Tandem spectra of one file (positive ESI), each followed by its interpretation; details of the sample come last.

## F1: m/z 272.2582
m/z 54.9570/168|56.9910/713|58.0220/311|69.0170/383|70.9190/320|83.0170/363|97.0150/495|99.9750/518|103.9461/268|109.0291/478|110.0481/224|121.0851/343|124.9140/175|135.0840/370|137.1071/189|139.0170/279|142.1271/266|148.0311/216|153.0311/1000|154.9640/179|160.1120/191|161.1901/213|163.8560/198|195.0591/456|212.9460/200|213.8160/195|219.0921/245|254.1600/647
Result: Best ion formula, uncertain: C16H34NO2+. Much of the strong signal is not assigned to this ion. It comes off at 2.6 min.

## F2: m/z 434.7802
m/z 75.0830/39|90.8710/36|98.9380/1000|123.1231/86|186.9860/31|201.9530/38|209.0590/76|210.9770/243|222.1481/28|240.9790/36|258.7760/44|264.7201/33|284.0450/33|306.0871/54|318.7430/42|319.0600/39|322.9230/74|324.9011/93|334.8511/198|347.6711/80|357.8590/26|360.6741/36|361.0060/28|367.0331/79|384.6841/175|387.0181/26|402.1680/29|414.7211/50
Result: Reads as inorganic or metal-containing ion. It comes off at 2.6 min.

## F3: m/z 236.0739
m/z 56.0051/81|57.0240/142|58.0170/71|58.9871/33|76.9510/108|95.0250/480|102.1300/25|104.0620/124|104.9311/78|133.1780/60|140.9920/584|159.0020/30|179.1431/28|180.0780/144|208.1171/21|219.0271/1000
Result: The ion is C12H14NO2S+. A better scan would help confirm this. Much of the strong signal is not assigned to this ion. It comes off at 2.6 min.

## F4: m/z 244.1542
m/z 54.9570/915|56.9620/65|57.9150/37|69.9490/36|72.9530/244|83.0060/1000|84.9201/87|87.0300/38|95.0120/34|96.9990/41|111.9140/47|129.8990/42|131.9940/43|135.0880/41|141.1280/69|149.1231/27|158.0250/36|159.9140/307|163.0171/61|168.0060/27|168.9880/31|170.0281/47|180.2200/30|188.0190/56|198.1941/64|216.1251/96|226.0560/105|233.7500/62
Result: Best ion formula, uncertain: C12H22NO4+. A better scan would help confirm this. Much of the strong signal is not assigned to this ion. It comes off at 2.6 min.

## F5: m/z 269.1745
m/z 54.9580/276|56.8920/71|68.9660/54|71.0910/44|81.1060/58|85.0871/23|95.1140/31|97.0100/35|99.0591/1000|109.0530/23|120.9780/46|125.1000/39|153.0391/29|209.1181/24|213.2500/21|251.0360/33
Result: The ion is C15H25O4+. A better scan would help confirm this. Much of the strong signal is not assigned to this ion. It comes off at 2.6 min.

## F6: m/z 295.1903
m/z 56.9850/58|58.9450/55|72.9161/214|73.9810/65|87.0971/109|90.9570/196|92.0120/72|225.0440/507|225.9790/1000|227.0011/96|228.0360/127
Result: Reads as siloxane background ion. A better scan would help confirm this. It comes off at 2.6 min.

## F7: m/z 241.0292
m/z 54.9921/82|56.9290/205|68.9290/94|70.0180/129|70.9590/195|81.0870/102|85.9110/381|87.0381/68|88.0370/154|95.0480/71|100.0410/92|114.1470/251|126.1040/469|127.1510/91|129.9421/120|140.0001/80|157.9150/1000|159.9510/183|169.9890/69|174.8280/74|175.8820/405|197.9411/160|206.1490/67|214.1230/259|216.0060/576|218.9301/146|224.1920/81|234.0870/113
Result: Best ion formula, uncertain: C12H10NaO2S+. This ion alone may not settle the call. Much of the strong signal is not assigned to this ion. It comes off at 2.6 min.

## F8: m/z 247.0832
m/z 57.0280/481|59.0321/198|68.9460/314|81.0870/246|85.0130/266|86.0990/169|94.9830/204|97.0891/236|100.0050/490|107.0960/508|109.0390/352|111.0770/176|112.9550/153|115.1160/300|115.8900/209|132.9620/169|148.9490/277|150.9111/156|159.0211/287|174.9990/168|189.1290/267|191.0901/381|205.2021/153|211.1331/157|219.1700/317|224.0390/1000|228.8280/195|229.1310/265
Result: Unassigned. It comes off at 2.6 min.

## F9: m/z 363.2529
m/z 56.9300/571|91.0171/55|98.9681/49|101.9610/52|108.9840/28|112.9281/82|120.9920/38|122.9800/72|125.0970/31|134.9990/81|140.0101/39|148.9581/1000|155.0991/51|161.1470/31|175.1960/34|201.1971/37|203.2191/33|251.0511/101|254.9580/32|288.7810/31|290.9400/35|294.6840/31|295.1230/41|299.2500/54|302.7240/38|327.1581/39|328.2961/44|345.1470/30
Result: Best ion formula, uncertain: C22H35O4+. Much of the strong signal is not assigned to this ion. It comes off at 2.6 min.

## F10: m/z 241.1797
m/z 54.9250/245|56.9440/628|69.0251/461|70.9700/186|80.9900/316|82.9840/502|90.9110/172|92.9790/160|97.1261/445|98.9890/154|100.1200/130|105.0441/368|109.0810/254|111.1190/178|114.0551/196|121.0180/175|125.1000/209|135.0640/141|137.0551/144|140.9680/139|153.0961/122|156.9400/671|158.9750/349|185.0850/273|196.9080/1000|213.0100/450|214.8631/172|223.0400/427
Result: Unknown. It comes off at 2.6 min.

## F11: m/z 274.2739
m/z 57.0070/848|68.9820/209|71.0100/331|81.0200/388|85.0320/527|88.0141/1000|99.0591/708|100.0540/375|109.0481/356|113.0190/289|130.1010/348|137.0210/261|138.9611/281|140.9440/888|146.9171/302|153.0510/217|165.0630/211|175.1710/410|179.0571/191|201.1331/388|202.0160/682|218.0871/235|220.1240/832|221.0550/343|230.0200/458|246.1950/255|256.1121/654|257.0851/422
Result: Best ion formula, uncertain: C16H36NO2+. It comes off at 2.6 min.

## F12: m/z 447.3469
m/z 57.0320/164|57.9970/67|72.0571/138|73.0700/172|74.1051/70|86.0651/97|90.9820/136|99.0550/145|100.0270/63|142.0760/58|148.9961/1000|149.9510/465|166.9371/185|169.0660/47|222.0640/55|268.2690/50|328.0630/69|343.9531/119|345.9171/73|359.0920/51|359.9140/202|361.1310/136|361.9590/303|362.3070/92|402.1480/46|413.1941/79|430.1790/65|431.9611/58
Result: Best ion formula, uncertain: C28H47O4+. Much of the strong signal is not assigned to this ion. It comes off at 2.6 min.

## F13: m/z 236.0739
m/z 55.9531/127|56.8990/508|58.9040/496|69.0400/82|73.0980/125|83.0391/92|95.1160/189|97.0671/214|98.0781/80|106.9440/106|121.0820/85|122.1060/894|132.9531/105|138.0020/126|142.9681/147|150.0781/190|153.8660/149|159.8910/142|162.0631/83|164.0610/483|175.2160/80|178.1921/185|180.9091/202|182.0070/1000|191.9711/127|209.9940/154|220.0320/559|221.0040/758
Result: The ion is C12H14NO2S+. A better scan would help confirm this. Much of the strong signal is not assigned to this ion. It comes off at 2.6 min.

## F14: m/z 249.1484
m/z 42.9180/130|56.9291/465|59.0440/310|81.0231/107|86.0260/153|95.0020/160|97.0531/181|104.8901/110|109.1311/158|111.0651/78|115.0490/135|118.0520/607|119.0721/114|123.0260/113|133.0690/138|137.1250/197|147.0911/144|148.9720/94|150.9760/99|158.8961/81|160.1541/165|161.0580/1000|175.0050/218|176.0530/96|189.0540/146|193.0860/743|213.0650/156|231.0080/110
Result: C15H21O3+; most likely C15H20O3 as [M+H]+. No structure assigned. Much of the strong signal is not assigned to this ion. It comes off at 2.6 min.

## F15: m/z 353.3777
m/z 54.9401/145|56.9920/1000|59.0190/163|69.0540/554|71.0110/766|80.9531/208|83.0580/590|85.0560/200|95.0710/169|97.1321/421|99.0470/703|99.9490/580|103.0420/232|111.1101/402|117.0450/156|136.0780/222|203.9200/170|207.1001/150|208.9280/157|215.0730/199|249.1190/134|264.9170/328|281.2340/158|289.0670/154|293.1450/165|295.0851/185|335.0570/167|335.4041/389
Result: No confident match or formula. It comes off at 2.6 min.

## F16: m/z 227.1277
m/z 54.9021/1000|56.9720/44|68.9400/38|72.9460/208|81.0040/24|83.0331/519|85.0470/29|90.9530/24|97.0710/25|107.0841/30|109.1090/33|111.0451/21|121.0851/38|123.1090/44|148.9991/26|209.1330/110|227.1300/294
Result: The ion is C12H19O4+. A better scan would help confirm this. Much of the strong signal is not assigned to this ion. It comes off at 2.6 min.

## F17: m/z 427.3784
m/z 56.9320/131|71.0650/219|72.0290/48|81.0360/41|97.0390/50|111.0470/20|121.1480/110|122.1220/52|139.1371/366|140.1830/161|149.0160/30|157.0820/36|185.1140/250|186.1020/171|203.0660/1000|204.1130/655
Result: The ion is C26H51O4+. A better scan would help confirm this. Much of the strong signal is not assigned to this ion. It comes off at 2.6 min.

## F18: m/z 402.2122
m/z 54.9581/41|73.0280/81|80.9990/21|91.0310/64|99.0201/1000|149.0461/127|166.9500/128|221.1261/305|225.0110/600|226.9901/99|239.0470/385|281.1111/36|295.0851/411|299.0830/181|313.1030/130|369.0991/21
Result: Reads as siloxane background ion. A better scan would help confirm this. It comes off at 2.6 min.

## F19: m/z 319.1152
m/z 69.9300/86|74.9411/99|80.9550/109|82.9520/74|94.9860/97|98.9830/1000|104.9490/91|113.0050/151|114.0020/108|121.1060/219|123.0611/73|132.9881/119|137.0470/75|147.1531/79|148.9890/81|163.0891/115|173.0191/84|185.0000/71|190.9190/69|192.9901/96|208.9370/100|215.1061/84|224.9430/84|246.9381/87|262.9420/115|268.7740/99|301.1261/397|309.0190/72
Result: Best ion formula, uncertain: C15H20NaO6+. It comes off at 2.6 min.

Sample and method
Sample origin: Homo sapiens
Mass spectrometer: Orbitrap Eclipse
Run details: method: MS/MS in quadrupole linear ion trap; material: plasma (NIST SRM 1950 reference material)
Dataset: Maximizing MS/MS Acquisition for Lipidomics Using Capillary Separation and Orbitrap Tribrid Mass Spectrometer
